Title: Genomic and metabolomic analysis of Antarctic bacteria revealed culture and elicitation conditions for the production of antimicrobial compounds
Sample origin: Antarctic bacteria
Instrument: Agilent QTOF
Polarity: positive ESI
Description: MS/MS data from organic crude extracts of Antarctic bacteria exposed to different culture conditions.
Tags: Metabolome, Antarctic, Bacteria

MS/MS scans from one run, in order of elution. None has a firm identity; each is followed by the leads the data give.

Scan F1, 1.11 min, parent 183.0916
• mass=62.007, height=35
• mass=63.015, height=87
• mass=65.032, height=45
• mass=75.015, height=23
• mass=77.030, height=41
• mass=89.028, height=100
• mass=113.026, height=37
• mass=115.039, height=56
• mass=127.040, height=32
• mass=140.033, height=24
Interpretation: Ion formula probably C12H11N2+. A better scan would help confirm this. Much of the strong signal is not assigned to this ion.

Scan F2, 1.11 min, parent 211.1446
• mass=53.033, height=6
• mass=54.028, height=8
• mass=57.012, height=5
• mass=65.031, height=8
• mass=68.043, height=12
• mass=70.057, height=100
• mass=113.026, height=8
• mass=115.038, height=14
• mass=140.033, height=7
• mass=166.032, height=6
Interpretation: Ion formula probably C11H19N2O2+. A better scan would help confirm this. Much of the strong signal is not assigned to this ion.

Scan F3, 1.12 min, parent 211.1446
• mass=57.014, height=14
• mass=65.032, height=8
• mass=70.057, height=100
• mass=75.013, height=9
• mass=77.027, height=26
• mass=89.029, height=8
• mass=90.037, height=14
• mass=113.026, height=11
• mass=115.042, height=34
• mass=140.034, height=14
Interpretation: Ion formula probably C11H19N2O2+. A better scan would help confirm this. Much of the strong signal is not assigned to this ion.

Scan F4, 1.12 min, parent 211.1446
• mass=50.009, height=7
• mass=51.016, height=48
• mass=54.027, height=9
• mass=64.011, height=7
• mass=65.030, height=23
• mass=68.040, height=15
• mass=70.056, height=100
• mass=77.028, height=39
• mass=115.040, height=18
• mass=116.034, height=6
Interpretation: Ion formula probably C11H19N2O2+. A better scan would help confirm this. Much of the strong signal is not assigned to this ion.

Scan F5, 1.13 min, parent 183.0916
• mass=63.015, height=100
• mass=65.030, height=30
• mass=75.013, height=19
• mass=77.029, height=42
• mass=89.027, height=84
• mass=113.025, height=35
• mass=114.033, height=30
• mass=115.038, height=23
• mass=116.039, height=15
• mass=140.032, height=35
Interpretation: Ion formula probably C12H11N2+. A better scan would help confirm this. Much of the strong signal is not assigned to this ion.

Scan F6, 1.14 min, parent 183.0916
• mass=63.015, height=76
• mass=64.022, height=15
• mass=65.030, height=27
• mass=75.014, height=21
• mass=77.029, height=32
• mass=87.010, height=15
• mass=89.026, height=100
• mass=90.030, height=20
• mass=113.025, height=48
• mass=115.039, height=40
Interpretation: Ion formula probably C12H11N2+. A better scan would help confirm this. Much of the strong signal is not assigned to this ion.

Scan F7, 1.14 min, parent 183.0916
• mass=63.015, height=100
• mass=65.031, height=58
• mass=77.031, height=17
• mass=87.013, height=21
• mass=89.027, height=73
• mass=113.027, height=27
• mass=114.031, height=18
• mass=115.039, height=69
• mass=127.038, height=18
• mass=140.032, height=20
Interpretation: Ion formula probably C12H11N2+. A better scan would help confirm this. Much of the strong signal is not assigned to this ion.

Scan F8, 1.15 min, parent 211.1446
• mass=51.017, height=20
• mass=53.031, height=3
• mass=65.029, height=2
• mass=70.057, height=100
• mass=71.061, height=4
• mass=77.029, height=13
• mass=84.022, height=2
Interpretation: Ion formula probably C11H19N2O2+. A better scan would help confirm this. Much of the strong signal is not assigned to this ion.
